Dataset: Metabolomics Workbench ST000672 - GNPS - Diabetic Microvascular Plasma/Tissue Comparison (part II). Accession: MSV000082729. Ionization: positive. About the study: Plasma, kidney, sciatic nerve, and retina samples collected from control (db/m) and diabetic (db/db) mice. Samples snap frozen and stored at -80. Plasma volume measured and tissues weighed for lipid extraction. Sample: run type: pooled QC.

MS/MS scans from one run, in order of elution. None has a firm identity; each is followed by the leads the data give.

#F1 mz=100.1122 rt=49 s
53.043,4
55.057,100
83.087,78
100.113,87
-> Ion formula C6H14N+; adduct and structure open.

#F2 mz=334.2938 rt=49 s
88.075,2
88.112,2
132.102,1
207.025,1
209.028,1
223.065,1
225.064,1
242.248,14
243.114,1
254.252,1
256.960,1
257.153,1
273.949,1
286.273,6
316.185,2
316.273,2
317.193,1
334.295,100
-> Tentative composition C18H40NO4+. Confidence 0.66.
Peaks: 88.075: C4H10NO+; 88.112: C5H14N+; 132.102: C6H14NO2+; 242.248: C15H32NO+ (C3H8O3 lost); 286.273: C17H36NO2+ (CH4O2 lost); 334.295: C18H40NO4+ (precursor)

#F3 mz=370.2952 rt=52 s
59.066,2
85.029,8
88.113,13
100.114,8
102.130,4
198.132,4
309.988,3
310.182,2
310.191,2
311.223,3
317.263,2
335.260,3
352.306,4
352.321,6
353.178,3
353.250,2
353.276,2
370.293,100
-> Tentative composition C21H40NO4+. A better scan would help confirm this.

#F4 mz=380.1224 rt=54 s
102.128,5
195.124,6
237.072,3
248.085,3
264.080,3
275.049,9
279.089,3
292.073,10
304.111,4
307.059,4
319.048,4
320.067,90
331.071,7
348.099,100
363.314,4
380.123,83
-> [M+H]+ of C20H17N3O5; best candidate, uncertain: COCCCn1c(=O)c2c(N)c3c(=O)c4ccccc4c(=O)c3c(N)c2c1=O. Confidence 0.58.
Chance of each structure for C20H17N3O5 [M+H]+: COCCCn1c(=O)c2c(N)c3c(=O)c4ccccc4c(=O)c3c(N)c2c1=O: 58%; CCC(OC)n1c(=O)c2c(N)c3c(=O)c4ccccc4c(=O)c3c(N)c2c1=O: 5%; COCCCNc1c2c(=O)[nH]c(=O)c2c(N)c2c(=O)c3ccccc3c(=O)c12: 4%; something else: 33%
Peaks: 292.073: C16H10N3O3+ (C4H8O2 lost); 320.067: C17H10N3O4+ (C3H8O lost); 331.071: C19H11N2O4+ (CH7NO lost); 348.099: C19H14N3O4+ (CH4O lost); 380.123: C20H18N3O5+ (precursor)

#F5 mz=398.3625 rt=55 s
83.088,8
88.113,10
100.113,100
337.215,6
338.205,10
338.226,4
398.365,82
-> Tentative composition C24H48NO3+. A better scan would help confirm this. Confidence 0.85.
Peaks: 88.113: C5H14N+; 100.113: C6H14N+; 398.365: C24H48NO3+ (precursor)

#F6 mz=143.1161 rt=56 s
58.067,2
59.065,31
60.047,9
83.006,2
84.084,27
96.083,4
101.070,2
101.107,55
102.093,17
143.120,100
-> Neutral losses: C2H2O to 101.107. Small ions: 101.107 C5H13N2+.

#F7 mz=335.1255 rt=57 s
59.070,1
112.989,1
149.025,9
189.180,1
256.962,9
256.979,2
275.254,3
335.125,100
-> Tentative composition C19H20NaO4+. This ion alone may not settle the call.

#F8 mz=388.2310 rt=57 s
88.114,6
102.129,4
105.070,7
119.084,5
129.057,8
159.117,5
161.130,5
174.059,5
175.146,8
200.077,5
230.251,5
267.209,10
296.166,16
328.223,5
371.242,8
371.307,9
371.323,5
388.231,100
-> Small ions: 159.117 C12H15+, 105.070 C8H9+.

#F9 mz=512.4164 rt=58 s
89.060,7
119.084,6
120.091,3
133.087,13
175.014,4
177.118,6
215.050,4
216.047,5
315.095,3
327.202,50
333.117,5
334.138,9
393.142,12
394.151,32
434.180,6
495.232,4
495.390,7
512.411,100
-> Neutral losses: NH3 to 495.390. Small ions: 89.060 C4H9O2+.

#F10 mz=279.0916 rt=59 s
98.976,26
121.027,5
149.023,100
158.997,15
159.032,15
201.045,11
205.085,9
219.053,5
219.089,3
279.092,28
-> Ion formula C18H16OP+; adduct and structure open. Some main peaks are unassigned, so the spectrum may be mixed.

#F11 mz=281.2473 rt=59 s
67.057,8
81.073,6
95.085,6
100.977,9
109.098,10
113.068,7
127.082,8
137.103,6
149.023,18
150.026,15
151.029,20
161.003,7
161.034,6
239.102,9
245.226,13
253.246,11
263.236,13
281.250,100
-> Neutral losses: 2 H2O to 245.226. Small ions: 95.085 C7H11+.

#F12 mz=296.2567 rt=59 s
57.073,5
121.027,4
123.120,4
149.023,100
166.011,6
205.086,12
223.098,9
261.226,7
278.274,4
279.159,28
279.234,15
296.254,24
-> Tentative composition C18H34NO2+. This spectrum alone may not be enough to confirm it. Some main peaks are unassigned, so the spectrum may be mixed.

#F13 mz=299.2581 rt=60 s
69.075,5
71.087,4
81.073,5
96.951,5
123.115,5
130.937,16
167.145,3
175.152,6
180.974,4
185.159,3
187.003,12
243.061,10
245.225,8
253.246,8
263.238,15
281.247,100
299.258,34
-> C18H35O3+; most likely C18H34O3 as [M+H]+. No structure assigned. A better scan would help confirm this. Confidence 0.77.
Chance of each structure for C18H34O3 [M+H]+: 10-Oxooctadecanoic acid, CCCCCCCCC(=O)CCCCCCCCC(=O)O: 12%; 12-Oxooctadecanoic acid, CCCCCCC(=O)CCCCCCCCCCC(=O)O: 6%; 4-Oxooctadecanoic acid, CCCCCCCCCCCCCCC(=O)CCC(=O)O: 3%; something else: 79%
Peaks: 263.238: C18H31O+ (2 H2O lost); 281.247: C18H33O2+ (H2O lost); 299.258: C18H35O3+ (precursor)

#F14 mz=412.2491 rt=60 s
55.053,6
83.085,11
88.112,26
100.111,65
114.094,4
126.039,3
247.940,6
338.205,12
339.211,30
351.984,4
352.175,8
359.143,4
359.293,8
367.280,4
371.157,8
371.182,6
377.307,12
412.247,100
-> Small ions: 100.111 C6H14N+, 88.112 C5H14N+, 83.085 C6H11+.

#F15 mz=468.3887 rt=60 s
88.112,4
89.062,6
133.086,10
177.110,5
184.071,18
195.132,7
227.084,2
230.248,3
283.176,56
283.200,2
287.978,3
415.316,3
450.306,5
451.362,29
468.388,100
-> Neutral losses: NH3 to 451.362. Small ions: 88.112 C5H14N+.

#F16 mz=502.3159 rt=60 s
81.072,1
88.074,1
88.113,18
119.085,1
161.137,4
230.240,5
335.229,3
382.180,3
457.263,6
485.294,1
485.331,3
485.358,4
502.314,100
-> Small ions: 119.085 C9H11+, 88.113 C5H14N+.

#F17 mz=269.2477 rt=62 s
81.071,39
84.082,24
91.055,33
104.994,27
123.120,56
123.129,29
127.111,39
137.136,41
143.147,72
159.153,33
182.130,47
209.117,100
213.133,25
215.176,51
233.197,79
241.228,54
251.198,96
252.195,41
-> Not annotated.

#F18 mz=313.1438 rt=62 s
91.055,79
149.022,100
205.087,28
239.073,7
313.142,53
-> Tentative composition C19H21O4+. Likely class: Benzene and substituted derivatives. A better scan would help confirm this. Confidence 0.88.
Peaks: 91.055: C7H7+; 205.087: C12H13O3+ (C7H8O lost); 313.142: C19H21O4+ (precursor)

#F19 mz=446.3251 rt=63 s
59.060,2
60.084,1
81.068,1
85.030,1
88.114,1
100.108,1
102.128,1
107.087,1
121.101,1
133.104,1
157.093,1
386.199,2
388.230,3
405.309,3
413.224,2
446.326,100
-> Tentative composition C27H44NO4+.

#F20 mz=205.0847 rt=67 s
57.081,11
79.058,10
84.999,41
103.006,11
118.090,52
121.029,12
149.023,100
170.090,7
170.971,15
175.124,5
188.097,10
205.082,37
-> C12H13O3+; most likely C12H12O3 as [M+H]+. No structure assigned.

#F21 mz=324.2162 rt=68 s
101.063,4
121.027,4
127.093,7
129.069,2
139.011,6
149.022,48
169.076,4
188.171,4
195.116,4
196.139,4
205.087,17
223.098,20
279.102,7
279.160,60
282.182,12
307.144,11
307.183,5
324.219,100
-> Ion formula C18H30NO4+; adduct and structure open. A better scan would help confirm this. Confidence 0.96.
Peaks: 149.022: C8H5O3+ (C10H25NO lost); 195.116: C15H15+ (C3H15NO4 lost); 223.098: C12H15O4+ (C6H15N lost); 279.160: C16H23O4+ (C2H7N lost); 282.182: C16H26O4+•; 324.219: C18H30NO4+ (precursor)

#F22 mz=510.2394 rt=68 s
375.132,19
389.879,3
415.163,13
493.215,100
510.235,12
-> Ranked ion formulas (unconfirmed): C24H36N3O9+ (score 0.16, explains 82%). Neutral losses: NH3 to 493.215.

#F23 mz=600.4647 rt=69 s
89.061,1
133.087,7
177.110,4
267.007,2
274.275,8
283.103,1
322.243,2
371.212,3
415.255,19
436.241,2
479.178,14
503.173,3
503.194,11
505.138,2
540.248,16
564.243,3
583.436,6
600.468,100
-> Ion formula C30H66NO10+; adduct and structure open. A better scan would help confirm this.

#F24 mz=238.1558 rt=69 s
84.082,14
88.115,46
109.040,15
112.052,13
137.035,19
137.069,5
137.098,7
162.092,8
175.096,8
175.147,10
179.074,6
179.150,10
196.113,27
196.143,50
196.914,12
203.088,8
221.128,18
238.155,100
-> Small ions: 109.040 C5H5N2O+.

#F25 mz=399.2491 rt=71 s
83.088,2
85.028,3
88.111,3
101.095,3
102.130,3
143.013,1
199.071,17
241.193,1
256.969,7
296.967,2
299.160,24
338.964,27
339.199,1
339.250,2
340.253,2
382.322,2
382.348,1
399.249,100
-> Ion formula C18H40O7P+; adduct and structure open. A better scan would help confirm this.
